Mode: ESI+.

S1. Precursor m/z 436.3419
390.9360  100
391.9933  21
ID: Tentative composition C26H46NO4+. Much of the strong signal is not assigned to this ion. Elutes at 1938 s. CE 35.

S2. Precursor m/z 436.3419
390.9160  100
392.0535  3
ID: Tentative composition C26H46NO4+. Much of the strong signal is not assigned to this ion. Elutes at 2804 s. CE 35.

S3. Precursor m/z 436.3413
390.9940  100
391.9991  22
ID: Tentative composition C26H46NO4+. Much of the strong signal is not assigned to this ion. Elutes at 2216 s. CE 35.

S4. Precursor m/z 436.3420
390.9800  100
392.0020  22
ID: Tentative composition C26H46NO4+. Much of the strong signal is not assigned to this ion. Elutes at 2084 s. CE 35.

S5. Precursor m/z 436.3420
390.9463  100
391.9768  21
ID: Tentative composition C26H46NO4+. Much of the strong signal is not assigned to this ion. Elutes at 1178 s. CE 35.

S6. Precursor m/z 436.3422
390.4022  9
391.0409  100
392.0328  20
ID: Tentative composition C26H46NO4+. Much of the strong signal is not assigned to this ion. Elutes at 2146 s. CE 35.

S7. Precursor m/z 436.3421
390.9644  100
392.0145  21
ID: Tentative composition C26H46NO4+. Much of the strong signal is not assigned to this ion. Elutes at 2325 s. CE 35.

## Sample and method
Acquired on: LTQ-FT (Thermo Fisher Scientific)
Run details: blank or medium control
Project: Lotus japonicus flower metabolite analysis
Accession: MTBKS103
